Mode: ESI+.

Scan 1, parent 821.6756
high, over 40%: 184.0734 [C5H15NO4P+]
mid, 10 to 40%: 821.6727 [precursor]
low, up to 10%: 185.0756 421.2604 539.2843 313.2711 168.0749 495.3036 483.3440 274.9607 196.0705 625.8603 429.2667 540.3033 481.2931 541.3145 241.1953 214.1631 432.3490 575.4984 819.6561 186.0755
Identity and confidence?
Best ion formula, uncertain: C45H94N2O8P+. Likely class: Glycerophospholipids. Estimated probability 0.74. It comes off at 9.1 min.

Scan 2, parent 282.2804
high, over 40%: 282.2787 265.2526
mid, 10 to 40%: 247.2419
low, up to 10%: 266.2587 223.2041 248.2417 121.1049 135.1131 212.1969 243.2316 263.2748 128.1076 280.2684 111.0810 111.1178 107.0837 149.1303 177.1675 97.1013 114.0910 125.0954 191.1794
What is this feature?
Composition C18H36NO+; not identified further. It comes off at 9.1 min.

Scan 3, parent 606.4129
high, over 40%: 184.0735 [C5H15NO4P+] 606.4118 [precursor]
mid, 10 to 40%: 297.2387 298.2431 223.2041 185.0770
low, up to 10%: 321.2477 496.3689 307.2626 [C20H35O2+] 124.9999 [C2H6O4P+] 202.1392 147.1159 [C11H15+] 317.2430 333.1650 315.1903 575.7681 336.1527 348.7092 425.3234 [C25H45O5+ loss of C6H16NO3P] 604.4540 274.1700 604.3877
What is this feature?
Probably PC 23:1, C31H60NO8P, as [M+H]+. Estimated probability 0.74. It comes off at 8.4 min.

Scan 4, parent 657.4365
high, over 40%: 323.1849 [C18H27O5+] 267.1222 [C14H19O5+] 489.2471 [C27H37O8+ loss of C12H24] 545.3108 [C31H45O8+ loss of C8H16] 163.1104
mid, 10 to 40%: 546.3112 433.1831 [C23H29O8+] 490.2533 415.1727 [C23H27O7+] 324.1920 219.1763 [C15H23O+] 268.1259 527.2979 [C31H43O7+ loss of C8H18O] 471.2369 [C27H35O7+ loss of C12H26O] 325.1932 [C25H25+] 528.3057 472.2416 547.3207 434.1900 379.2426 416.1788 533.3990 [C36H53O3+ loss of C3H8O5]
Identity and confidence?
[M+H]+ of C39H60O8; best candidate, uncertain: CC(C)(C)c1cc(CCC(=O)OCC(CO)(CO)COC(=O)CCc2cc(C(C)(C)C)c(O)c(C(C)(C)C)c2)cc(C(C)(C)C)c1O. Likely class: Benzene and substituted derivatives. Estimated probability 0.57. It comes off at 9.2 min.
Possible structures for C39H60O8 [M+H]+ (probability): CC(C)(C)c1cc(CCC(=O)OCC(CO)(CO)COC(=O)CCc2cc(C(C)(C)C)c(O)c(C(C)(C)C)c2)cc(C(C)(C)C)c1O: 57% | CC(C)(C)c1cc(CCC(=O)OCC(C)(COC(=O)CCc2cc(C(C)(C)C)c(O)c(C(C)(C)C)c2)C(O)O)cc(C(C)(C)C)c1O: 4% | other: 39%

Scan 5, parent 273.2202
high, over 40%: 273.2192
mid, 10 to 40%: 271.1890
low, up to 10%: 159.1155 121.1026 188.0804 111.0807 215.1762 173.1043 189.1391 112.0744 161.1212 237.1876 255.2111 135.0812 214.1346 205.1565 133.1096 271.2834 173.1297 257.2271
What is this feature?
Neutral losses: H2O to 255.2111, C5H8 to 205.1565. Low-mass fragments fit 121.1026 C9H13+. It comes off at 9.2 min.

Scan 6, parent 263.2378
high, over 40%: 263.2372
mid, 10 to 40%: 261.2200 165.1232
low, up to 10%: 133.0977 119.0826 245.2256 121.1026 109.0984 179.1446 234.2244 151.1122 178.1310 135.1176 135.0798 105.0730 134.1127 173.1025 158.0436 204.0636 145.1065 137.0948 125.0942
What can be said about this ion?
Best ion formula, uncertain: C18H31O+. It comes off at 9.2 min.

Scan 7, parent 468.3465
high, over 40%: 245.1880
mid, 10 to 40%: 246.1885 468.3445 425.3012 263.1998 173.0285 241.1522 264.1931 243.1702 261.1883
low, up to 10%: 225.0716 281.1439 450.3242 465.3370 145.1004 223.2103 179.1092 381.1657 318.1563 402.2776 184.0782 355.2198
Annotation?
Best ion formula, uncertain: C30H46NO3+. It comes off at 8.3 min.

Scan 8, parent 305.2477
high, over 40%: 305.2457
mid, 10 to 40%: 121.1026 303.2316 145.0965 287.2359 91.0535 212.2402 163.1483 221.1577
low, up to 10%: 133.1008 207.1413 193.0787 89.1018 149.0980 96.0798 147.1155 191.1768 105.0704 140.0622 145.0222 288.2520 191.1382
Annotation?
Composition C20H33O2+; not identified further. It comes off at 9.1 min.

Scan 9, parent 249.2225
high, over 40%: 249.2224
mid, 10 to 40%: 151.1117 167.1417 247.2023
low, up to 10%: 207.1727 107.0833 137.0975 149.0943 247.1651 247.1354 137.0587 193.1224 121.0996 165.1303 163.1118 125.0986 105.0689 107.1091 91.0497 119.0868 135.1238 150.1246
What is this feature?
Best ion formula, uncertain: C17H29O+. A better scan would help confirm this. It comes off at 9.0 min.

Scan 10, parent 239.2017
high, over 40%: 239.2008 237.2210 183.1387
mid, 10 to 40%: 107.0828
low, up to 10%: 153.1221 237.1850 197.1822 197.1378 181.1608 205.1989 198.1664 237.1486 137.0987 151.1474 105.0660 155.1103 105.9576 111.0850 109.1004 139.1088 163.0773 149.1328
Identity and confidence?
Composition C15H27O2+; not identified further. A better scan would help confirm this. It comes off at 8.7 min.

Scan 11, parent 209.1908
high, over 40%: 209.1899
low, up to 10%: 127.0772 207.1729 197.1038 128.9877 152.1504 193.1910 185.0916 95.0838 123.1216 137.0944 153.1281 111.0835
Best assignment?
Best ion formula, uncertain: C14H25O+. A better scan would help confirm this. It comes off at 9.0 min.

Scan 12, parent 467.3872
high, over 40%: 245.1884 [C15H26NaO+]
mid, 10 to 40%: 246.1904 263.1974 [C15H28NaO2+]
low, up to 10%: 264.2024 451.3586 425.2997 243.1683 223.2064 269.1972 356.2901 373.7896 294.3094 263.1677 231.1800 257.2503 261.1844 348.7278 248.1920 200.2295 235.1705 355.7899 465.2294
What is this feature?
Best ion formula, uncertain: C30H52NaO2+. Estimated probability 0.85. It comes off at 8.4 min.

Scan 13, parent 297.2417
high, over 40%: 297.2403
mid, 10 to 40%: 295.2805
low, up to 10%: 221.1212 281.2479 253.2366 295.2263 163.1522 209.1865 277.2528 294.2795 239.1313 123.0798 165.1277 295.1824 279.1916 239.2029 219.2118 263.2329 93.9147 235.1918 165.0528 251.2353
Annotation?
Neutral losses: CH2O2 to 251.2353. It comes off at 8.3 min.

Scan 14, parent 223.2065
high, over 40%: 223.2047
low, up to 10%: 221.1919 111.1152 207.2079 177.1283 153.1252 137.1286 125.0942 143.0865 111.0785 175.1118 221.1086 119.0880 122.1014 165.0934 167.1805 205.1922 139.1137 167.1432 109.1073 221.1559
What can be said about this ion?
Ion C15H27O+, likely [M+H]+ of C15H26O; structure open. It comes off at 9.1 min.

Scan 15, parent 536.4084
high, over 40%: 536.4077 104.1096
mid, 10 to 40%: 258.1095 [C8H21NO6P+] 184.0730 [C5H15NO4P+] 311.2572 [C19H35O3+] 315.2188 297.2374 223.2059 [C15H27O+] 181.0281 125.0007 [C2H6O4P+] 337.2377 309.2793 [C20H37O2+]
low, up to 10%: 239.2013 [C15H27O2+] 151.1133 [C10H15O+] 259.1064 295.2214 393.3372 [C25H45O3+ loss of C3H14NO3P] 229.1978 312.2622 236.1638 [C14H22NO2+] 173.0843 414.2567
Which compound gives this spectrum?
Best ion formula, uncertain: C28H59NO6P+. Estimated probability 0.54. It comes off at 8.5 min.

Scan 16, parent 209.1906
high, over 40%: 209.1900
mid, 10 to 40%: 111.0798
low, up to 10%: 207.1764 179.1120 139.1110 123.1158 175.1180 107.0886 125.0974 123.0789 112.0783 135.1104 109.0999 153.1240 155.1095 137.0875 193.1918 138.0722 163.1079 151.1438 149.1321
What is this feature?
Best ion formula, uncertain: C14H25O+. It comes off at 8.5 min.

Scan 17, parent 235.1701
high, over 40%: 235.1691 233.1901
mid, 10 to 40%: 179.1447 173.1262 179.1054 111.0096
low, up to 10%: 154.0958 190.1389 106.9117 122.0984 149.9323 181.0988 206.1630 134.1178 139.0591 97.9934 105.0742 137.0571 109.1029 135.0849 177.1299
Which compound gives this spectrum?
Best ion formula, uncertain: C15H23O2+. A better scan would help confirm this. It comes off at 8.3 min.

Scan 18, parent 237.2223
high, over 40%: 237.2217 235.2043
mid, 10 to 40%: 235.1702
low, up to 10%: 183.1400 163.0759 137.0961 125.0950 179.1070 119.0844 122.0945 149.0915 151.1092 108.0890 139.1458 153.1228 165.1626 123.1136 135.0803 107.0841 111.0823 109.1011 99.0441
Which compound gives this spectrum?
Best ion formula, uncertain: C16H29O+. It comes off at 8.7 min.

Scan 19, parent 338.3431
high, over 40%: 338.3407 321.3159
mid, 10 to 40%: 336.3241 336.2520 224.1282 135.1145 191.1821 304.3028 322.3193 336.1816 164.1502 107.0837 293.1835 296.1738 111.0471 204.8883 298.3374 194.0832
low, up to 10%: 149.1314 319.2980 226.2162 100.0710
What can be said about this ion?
Best ion formula, uncertain: C22H44NO+. It comes off at 9.1 min.

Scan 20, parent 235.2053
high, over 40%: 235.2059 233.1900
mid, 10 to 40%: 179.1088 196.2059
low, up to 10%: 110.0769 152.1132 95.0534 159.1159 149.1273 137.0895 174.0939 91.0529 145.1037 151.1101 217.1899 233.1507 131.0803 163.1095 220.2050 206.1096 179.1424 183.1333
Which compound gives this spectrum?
Best ion formula, uncertain: C16H27O+. It comes off at 8.3 min.

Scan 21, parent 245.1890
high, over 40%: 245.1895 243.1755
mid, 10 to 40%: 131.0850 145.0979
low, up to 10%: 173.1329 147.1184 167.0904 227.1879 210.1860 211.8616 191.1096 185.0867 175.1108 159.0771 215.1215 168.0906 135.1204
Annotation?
Best ion formula, uncertain: C15H26NaO+. Another ion of the same compound would help confirm this. It comes off at 8.4 min.

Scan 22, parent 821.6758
high, over 40%: 184.0739 [C5H15NO4P+]
mid, 10 to 40%: 821.6697 [precursor] 301.1666 539.2891
low, up to 10%: 388.2509 [C23H34NO4+] 185.0879 505.2969 818.5676 455.2424 588.3196 485.2345 124.9975 [C4HN2O3+] 509.3310 391.2272 495.1627 355.2270 481.2920 [C23H46O8P+] 313.2792 819.6979
Which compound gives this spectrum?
Probably PC 37:0, C45H90NO8P, as [M+NH4]+. Estimated probability 0.74. It comes off at 8.7 min.

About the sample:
Organism: Tunicata
Mass spectrometer: Bruker Maxis qTOF
Preparation in this study: Tunicate extracts analysed on a Bruker Maxis qTOF mass spectrometer.
Material: tunicate extract
Setting: South Africa marine collection
Method: Bruker Maxis qTOF
Data set: South African Tunicate Collection
MassIVE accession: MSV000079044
